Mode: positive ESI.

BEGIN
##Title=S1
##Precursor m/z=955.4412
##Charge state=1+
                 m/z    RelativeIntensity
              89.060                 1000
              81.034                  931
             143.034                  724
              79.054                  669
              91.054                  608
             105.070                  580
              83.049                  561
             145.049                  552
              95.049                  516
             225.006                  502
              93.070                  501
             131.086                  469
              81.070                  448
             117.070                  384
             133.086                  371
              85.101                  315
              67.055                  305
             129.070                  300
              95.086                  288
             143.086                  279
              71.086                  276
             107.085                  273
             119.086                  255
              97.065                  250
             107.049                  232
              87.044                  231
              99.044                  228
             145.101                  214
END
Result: Small ions: 145.101 C11H13+, 143.086 C11H11+, 131.086 C10H11+, 129.070 C10H9+, 119.086 C9H11+, 117.070 C9H9+, 107.085 C8H11+, 107.049 C7H7O+, 105.070 C8H9+, 99.044 C5H7O2+, 97.065 C6H9O+, 95.086 C7H11+, 95.049 C6H7O+, 93.070 C7H9+, 91.054 C7H7+, 89.060 C4H9O2+, 87.044 C4H7O2+, 85.101 C6H13+, 83.049 C5H7O+, 81.070 C6H9+, 81.034 C5H5O+, 79.054 C6H7+, 71.086 C5H11+, 67.055 C5H7+. Often a marker: 91.054 (benzyl or tropylium), 89.060 (polyethylene glycol unit); isomers are possible. No formula scored well. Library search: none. Retention time: 355 s.

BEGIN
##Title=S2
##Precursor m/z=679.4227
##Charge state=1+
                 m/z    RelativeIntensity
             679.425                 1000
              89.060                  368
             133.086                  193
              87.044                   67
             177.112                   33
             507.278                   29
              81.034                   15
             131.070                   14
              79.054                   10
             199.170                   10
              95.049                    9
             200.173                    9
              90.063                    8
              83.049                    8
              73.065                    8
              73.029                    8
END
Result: Small ions: 89.060 C4H9O2+, 87.044 C4H7O2+. Often a marker: 89.060 (polyethylene glycol unit); isomers are possible. No formula scored well. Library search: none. Retention time: 358 s.

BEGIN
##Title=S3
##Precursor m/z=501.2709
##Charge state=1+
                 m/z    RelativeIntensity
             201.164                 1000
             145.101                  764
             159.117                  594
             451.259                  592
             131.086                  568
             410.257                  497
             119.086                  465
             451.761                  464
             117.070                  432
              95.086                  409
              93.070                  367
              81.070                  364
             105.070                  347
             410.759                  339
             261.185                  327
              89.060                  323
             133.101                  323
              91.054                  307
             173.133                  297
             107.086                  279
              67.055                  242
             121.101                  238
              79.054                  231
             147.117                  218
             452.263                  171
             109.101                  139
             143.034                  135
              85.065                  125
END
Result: Tentative composition C25H41O10+. Retention time: 354 s.
Assigned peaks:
- 67.055 C5H7+
- 79.054 C6H7+
- 81.070 C6H9+
- 85.065 C5H9O+
- 89.060 C4H9O2+
- 91.054 C7H7+
- 93.070 C7H9+
- 95.086 C7H11+
- 105.070 C8H9+
- 107.086 C8H11+
- 109.101 C8H13+
- 117.070 C9H9+
- 119.086 C9H11+
- 121.101 C9H13+
- 131.086 C10H11+
- 143.034 C6H7O4+
- 145.101 C11H13+
- 147.117 C11H15+
- 159.117 C12H15+
- 173.133 C13H17+
- 201.164 C15H21+
- 261.185 C17H25O2+

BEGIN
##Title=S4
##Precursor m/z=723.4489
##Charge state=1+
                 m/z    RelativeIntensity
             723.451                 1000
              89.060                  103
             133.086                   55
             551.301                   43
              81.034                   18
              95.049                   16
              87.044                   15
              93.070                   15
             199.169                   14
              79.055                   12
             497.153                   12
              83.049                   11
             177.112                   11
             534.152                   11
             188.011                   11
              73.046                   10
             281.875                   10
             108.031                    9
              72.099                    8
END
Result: [M+Na]+ of C34H68O14; best candidate, uncertain: CCCCCCCCCC(=O)OCCOCCOCCOCCOCCOCCOCCOCCOCCOCCOCCOCCO. This ion alone may not settle the call. Retention time: 359 s.
Assigned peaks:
- 79.055 C6H7+
- 81.034 C5H5O+
- 83.049 C5H7O+
- 87.044 C4H7O2+
- 89.060 C4H9O2+
- 93.070 C7H9+
- 95.049 C6H7O+
- 177.112 C8H17O4+
- 199.169 C12H23O2+
- 723.451 C34H68NaO14+ precursor

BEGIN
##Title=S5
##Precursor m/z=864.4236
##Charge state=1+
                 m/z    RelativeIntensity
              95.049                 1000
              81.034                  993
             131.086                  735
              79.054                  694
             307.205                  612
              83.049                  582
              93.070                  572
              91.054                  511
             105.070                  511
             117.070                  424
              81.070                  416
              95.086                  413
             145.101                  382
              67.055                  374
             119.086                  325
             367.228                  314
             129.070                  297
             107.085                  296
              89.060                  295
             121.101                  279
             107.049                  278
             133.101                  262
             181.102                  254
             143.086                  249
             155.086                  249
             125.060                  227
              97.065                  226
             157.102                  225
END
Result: Small ions: 157.102 C12H13+, 155.086 C12H11+, 145.101 C11H13+, 143.086 C11H11+, 131.086 C10H11+, 129.070 C10H9+, 125.060 C7H9O2+, 121.101 C9H13+, 119.086 C9H11+, 117.070 C9H9+, 107.085 C8H11+, 107.049 C7H7O+, 105.070 C8H9+, 97.065 C6H9O+, 95.086 C7H11+, 95.049 C6H7O+, 93.070 C7H9+, 91.054 C7H7+, 89.060 C4H9O2+, 83.049 C5H7O+, 81.070 C6H9+, 81.034 C5H5O+, 79.054 C6H7+, 67.055 C5H7+. Often a marker: 91.054 (benzyl or tropylium), 89.060 (polyethylene glycol unit); isomers are possible. No formula scored well. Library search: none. Retention time: 357 s.

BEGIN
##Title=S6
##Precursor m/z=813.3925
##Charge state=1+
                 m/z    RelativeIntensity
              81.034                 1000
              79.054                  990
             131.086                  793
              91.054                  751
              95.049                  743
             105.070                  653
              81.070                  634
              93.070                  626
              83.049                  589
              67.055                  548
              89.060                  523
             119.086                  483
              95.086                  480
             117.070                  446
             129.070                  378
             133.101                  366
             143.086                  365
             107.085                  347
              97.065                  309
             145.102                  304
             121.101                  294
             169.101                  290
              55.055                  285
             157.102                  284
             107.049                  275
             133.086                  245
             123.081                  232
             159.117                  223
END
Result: Small ions: 169.101 C13H13+, 159.117 C12H15+, 157.102 C12H13+, 145.102 C11H13+, 143.086 C11H11+, 131.086 C10H11+, 129.070 C10H9+, 123.081 C8H11O+, 121.101 C9H13+, 119.086 C9H11+, 117.070 C9H9+, 107.085 C8H11+, 107.049 C7H7O+, 105.070 C8H9+, 97.065 C6H9O+, 95.086 C7H11+, 95.049 C6H7O+, 93.070 C7H9+, 91.054 C7H7+, 89.060 C4H9O2+, 83.049 C5H7O+, 81.070 C6H9+, 81.034 C5H5O+, 79.054 C6H7+, 67.055 C5H7+, 55.055 C4H7+. Often a marker: 91.054 (benzyl or tropylium), 89.060 (polyethylene glycol unit); isomers are possible. No formula scored well. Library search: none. Retention time: 355 s.

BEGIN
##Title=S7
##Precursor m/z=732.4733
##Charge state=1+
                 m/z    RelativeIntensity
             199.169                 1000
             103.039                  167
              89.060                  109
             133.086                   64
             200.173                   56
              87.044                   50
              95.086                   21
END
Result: [M+NH4]+ of C34H66O15; best candidate, uncertain: CCCCCCCCCC(=O)OCCOCCOCCOCCOCCOCCOCCOCCOCCOCCOCCOCC(=O)O. Class: Carboxylic acids and derivatives. Retention time: 363 s.
Assigned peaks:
- 87.044 C4H7O2+
- 89.060 C4H9O2+
- 103.039 C4H7O3+
- 199.169 C12H23O2+
Candidates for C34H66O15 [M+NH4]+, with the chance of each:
- CCCCCCCCCC(=O)OCCOCCOCCOCCOCCOCCOCCOCCOCCOCCOCCOCC(=O)O: 56%
- CCCCCCCCCC(=O)OCCOC(=O)COCCOCCOCCOCCOCCOCCOCCOCCOCCOCCO (in silico): 5%
- not listed: 39%

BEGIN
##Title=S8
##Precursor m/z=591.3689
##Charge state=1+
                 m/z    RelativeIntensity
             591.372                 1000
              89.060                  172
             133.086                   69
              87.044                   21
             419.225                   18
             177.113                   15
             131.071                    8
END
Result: Small ions: 89.060 C4H9O2+, 87.044 C4H7O2+. Often a marker: 89.060 (polyethylene glycol unit); isomers are possible. Candidate ion formulas, none certain: C25H55N2O13+ 0.08. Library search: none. Retention time: 359 s.

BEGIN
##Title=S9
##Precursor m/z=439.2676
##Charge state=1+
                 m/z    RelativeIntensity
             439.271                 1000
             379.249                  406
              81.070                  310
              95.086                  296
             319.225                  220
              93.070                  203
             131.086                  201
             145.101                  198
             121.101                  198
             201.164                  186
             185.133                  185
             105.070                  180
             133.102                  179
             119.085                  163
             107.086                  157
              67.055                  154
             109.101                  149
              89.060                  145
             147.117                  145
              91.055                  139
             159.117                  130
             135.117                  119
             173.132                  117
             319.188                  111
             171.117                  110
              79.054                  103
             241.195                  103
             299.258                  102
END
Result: Likely formula C24H38O7 ([M+H]+, ion C24H39O7+). Retention time: 356 s.
Assigned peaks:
- 67.055 C5H7+
- 79.054 C6H7+
- 81.070 C6H9+
- 91.055 C7H7+
- 93.070 C7H9+
- 95.086 C7H11+
- 105.070 C8H9+
- 107.086 C8H11+
- 109.101 C8H13+
- 119.085 C9H11+
- 121.101 C9H13+
- 131.086 C10H11+
- 135.117 C10H15+
- 145.101 C11H13+
- 147.117 C11H15+
- 159.117 C12H15+
- 171.117 C13H15+
- 173.132 C13H17+
- 185.133 C14H17+
- 201.164 C15H21+
- 241.195 C18H25+
- 299.258 C18H35O3+
- 379.249 C22H35O5+
- 439.271 C24H39O7+ precursor

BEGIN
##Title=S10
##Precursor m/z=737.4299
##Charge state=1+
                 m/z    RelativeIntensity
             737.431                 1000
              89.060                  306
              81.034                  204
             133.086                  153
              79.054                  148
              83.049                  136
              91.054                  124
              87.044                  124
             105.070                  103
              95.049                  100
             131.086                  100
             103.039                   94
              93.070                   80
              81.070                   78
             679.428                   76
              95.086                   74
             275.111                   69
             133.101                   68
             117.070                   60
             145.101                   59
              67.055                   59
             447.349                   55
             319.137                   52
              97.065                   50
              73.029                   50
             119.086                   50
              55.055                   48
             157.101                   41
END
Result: [M+Na]+ of C34H66O15; best candidate, uncertain: CCCCCCCCCC(=O)OCCOCCOCCOCCOCCOCCOCCOCCOCCOCCOCCOCC(=O)O. Retention time: 362 s.
Assigned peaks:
- 55.055 C4H7+
- 67.055 C5H7+
- 73.029 C3H5O2+
- 79.054 C6H7+
- 81.034 C5H5O+
- 81.070 C6H9+
- 83.049 C5H7O+
- 87.044 C4H7O2+
- 89.060 C4H9O2+
- 91.054 C7H7+
- 93.070 C7H9+
- 95.049 C6H7O+
- 95.086 C7H11+
- 97.065 C6H9O+
- 103.039 C4H7O3+
- 105.070 C8H9+
- 117.070 C9H9+
- 119.086 C9H11+
- 131.086 C10H11+
- 145.101 C11H13+
- 157.101 C12H13+
- 275.111 C10H20NaO7+
- 319.137 C12H24NaO8+
- 679.428 C34H63O13+
- 737.431 C34H66NaO15+ precursor
Candidates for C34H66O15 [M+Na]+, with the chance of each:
- CCCCCCCCCC(=O)OCCOCCOCCOCCOCCOCCOCCOCCOCCOCCOCCOCC(=O)O: 57%
- not listed: 43%

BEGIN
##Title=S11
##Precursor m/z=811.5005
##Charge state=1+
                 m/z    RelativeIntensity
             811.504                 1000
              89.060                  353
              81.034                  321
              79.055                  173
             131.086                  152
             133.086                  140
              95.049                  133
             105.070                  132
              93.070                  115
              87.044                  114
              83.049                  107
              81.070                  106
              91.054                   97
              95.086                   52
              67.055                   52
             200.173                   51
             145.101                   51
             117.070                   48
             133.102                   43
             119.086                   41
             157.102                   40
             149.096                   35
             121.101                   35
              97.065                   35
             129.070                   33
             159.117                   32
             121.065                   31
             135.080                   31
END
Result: [M+Na]+ of C38H76O16; best candidate, uncertain: CCCCCCCCCC(=O)OCCOCCOCCOCCOCCOCCOCCOCCOCCOCCOCCOCCOCCOCCO. Class: Fatty Acyls. This ion alone may not settle the call. Retention time: 358 s.
Assigned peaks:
- 67.055 C5H7+
- 79.055 C6H7+
- 81.034 C5H5O+
- 81.070 C6H9+
- 83.049 C5H7O+
- 87.044 C4H7O2+
- 89.060 C4H9O2+
- 91.054 C7H7+
- 93.070 C7H9+
- 95.049 C6H7O+
- 95.086 C7H11+
- 97.065 C6H9O+
- 105.070 C8H9+
- 117.070 C9H9+
- 119.086 C9H11+
- 121.065 C8H9O+
- 121.101 C9H13+
- 129.070 C10H9+
- 131.086 C10H11+
- 135.080 C9H11O+
- 145.101 C11H13+
- 149.096 C10H13O+
- 157.102 C12H13+
- 159.117 C12H15+
- 811.504 C38H76NaO16+ precursor

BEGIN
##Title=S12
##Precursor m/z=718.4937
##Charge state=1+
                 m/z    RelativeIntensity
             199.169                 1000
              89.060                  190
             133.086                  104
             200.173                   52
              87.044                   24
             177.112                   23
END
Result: [M+NH4]+ of C34H68O14; best candidate, uncertain: CCCCCCCCCC(=O)OCCOCCOCCOCCOCCOCCOCCOCCOCCOCCOCCOCCO. Class: Fatty Acyls. Retention time: 359 s.
Assigned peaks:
- 89.060 C4H9O2+
- 199.169 C12H23O2+
Candidates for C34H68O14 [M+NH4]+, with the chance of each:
- CCCCCCCCCC(=O)OCCOCCOCCOCCOCCOCCOCCOCCOCCOCCOCCOCCO: 62%
- not listed: 38%

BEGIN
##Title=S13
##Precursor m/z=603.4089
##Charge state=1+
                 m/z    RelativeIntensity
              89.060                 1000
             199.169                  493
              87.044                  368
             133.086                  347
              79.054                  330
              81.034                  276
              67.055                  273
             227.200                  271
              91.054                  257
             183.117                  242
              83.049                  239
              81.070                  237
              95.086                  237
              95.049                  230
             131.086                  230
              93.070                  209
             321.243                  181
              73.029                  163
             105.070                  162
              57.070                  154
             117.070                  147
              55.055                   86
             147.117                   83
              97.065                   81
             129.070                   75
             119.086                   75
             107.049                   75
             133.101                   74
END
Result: Candidate ion formulas, none certain: C32H59O10+ 0.72. The first would be C32H58O10 as [M+H]+. If C32H59O10+: fragments: 321.243 C20H33O3+, 227.200 C14H27O2+, 199.169 C12H23O2+, 183.117 C14H15+, 147.117 C11H15+, 131.086 C10H11+, 129.070 C10H9+, 119.086 C9H11+, 117.070 C9H9+, 107.049 C7H7O+, 105.070 C8H9+, 97.065 C6H9O+, 95.086 C7H11+, 95.049 C6H7O+, 93.070 C7H9+, 91.054 C7H7+, 89.060 C4H9O2+, 87.044 C4H7O2+, 83.049 C5H7O+, 81.070 C6H9+, 81.034 C5H5O+, 79.054 C6H7+, 73.029 C3H5O2+, 67.055 C5H7+, 57.070 C4H9+, 55.055 C4H7+. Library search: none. Retention time: 357 s.

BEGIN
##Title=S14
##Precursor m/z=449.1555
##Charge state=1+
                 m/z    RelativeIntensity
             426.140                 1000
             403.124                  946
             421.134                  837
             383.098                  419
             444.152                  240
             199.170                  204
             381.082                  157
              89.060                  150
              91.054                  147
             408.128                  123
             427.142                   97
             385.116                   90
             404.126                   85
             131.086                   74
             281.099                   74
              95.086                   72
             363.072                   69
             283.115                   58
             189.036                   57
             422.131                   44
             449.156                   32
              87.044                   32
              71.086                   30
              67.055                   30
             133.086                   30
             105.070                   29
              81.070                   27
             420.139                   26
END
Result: Small ions: 131.086 C10H11+, 95.086 C7H11+, 91.054 C7H7+, 89.060 C4H9O2+. No formula scored well. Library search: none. Retention time: 362 s.

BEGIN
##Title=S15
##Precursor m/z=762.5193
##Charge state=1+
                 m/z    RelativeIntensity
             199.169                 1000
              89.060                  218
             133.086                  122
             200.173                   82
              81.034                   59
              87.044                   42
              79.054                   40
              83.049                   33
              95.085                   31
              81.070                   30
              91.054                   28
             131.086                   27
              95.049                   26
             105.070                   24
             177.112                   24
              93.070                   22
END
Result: Likely CCCCCCCCCC(=O)OCCOCCOCCOCCOCCOCCOCCOCCOCCOCCOCCOCCOCCO (C36H72O15, [M+NH4]+). Class: Fatty Acyls. Retention time: 361 s.
Assigned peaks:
- 79.054 C6H7+
- 81.034 C5H5O+
- 87.044 C4H7O2+
- 89.060 C4H9O2+ (*CCOCCO)
- 199.169 C12H23O2+ (*CCOC(=O)CCCCCCCCC)
Candidates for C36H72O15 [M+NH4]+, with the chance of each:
- CCCCCCCCCC(=O)OCCOCCOCCOCCOCCOCCOCCOCCOCCOCCOCCOCCOCCO: 70%
- not listed: 30%

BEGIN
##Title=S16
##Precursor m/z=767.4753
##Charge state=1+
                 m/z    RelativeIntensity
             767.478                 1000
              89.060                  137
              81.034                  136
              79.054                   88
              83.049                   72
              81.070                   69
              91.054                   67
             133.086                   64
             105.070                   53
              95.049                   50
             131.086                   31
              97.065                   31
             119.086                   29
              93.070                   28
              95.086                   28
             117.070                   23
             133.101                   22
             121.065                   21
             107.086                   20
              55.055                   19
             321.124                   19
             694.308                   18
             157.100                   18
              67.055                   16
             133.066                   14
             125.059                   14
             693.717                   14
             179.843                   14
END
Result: Tentative composition C36H72NaO15+. This ion alone may not settle the call. Retention time: 359 s.
Assigned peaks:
- 55.055 C4H7+
- 67.055 C5H7+
- 79.054 C6H7+
- 81.034 C5H5O+
- 81.070 C6H9+
- 83.049 C5H7O+
- 89.060 C4H9O2+
- 91.054 C7H7+
- 93.070 C7H9+
- 95.049 C6H7O+
- 95.086 C7H11+
- 97.065 C6H9O+
- 105.070 C8H9+
- 107.086 C8H11+
- 117.070 C9H9+
- 119.086 C9H11+
- 121.065 C8H9O+
- 125.059 C7H9O2+
- 131.086 C10H11+
- 133.066 C9H9O+
- 157.100 C12H13+
- 767.478 C36H72NaO15+ precursor

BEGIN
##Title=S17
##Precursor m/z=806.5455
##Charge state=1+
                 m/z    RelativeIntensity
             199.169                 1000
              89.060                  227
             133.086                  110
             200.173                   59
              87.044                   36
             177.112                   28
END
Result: Likely CCCCCCCCCC(=O)OCCOCCOCCOCCOCCOCCOCCOCCOCCOCCOCCOCCOCCOCCO (C38H76O16, [M+NH4]+). Class: Fatty Acyls. Retention time: 359 s.
Assigned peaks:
- 89.060 C4H9O2+ (*CCOCCO)
- 199.169 C12H23O2+ (*CCOC(=O)CCCCCCCCC)
Candidates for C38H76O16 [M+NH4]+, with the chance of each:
- CCCCCCCCCC(=O)OCCOCCOCCOCCOCCOCCOCCOCCOCCOCCOCCOCCOCCOCCO: 73%
- not listed: 27%

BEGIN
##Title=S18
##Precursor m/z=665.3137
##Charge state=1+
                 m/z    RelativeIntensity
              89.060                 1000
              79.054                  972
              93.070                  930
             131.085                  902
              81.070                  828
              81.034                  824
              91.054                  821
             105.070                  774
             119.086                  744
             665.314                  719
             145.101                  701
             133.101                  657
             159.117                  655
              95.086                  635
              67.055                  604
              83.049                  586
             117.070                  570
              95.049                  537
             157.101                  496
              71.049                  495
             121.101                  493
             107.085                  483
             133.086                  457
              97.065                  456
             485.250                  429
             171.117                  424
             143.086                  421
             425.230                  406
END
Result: Likely formula C32H50O13 ([M+Na]+, ion C32H50NaO13+). This ion alone may not settle the call. Retention time: 356 s.
Assigned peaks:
- 67.055 C5H7+
- 71.049 C4H7O+
- 79.054 C6H7+
- 81.034 C5H5O+
- 81.070 C6H9+
- 83.049 C5H7O+
- 89.060 C4H9O2+
- 91.054 C7H7+
- 93.070 C7H9+
- 95.049 C6H7O+
- 95.086 C7H11+
- 97.065 C6H9O+
- 105.070 C8H9+
- 107.085 C8H11+
- 117.070 C9H9+
- 119.086 C9H11+
- 121.101 C9H13+
- 131.085 C10H11+
- 143.086 C11H11+
- 145.101 C11H13+
- 157.101 C12H13+
- 159.117 C12H15+
- 171.117 C13H15+
- 425.230 C24H34NaO5+
- 485.250 C26H38NaO7+
- 665.314 C32H50NaO13+ precursor

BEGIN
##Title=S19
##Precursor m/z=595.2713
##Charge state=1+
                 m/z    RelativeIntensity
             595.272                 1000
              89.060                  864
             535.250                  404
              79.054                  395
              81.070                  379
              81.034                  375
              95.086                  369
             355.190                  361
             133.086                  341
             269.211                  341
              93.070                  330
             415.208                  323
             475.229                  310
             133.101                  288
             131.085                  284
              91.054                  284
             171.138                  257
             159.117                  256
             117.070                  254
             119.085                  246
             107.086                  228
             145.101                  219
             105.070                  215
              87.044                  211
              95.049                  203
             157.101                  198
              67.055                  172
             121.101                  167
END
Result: Losses from the precursor: C2H4O2 to 535.250, C6H12O6 to 415.208. Small ions: 171.138 C10H19O2+, 159.117 C12H15+, 157.101 C12H13+, 145.101 C11H13+, 131.085 C10H11+, 121.101 C9H13+, 119.085 C9H11+, 117.070 C9H9+, 107.086 C8H11+, 105.070 C8H9+, 95.086 C7H11+, 95.049 C6H7O+, 93.070 C7H9+, 91.054 C7H7+, 89.060 C4H9O2+, 87.044 C4H7O2+, 81.070 C6H9+, 81.034 C5H5O+, 79.054 C6H7+, 67.055 C5H7+. Often a marker: 91.054 (benzyl or tropylium), 89.060 (polyethylene glycol unit); isomers are possible. Candidate ion formulas, none certain: C25H43N2O14+ 0.29; C28H44NaO12+ 0.11; C23H48O15P+ 0.09. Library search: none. Retention time: 355 s.

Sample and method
Sample origin: Homo sapiens
Mass spectrometer: Q Exactive
Extract: 90% methanol
Swab type: S1
Method: C18 RP-UHPLC Q Exactive positive
Material: feces
Project: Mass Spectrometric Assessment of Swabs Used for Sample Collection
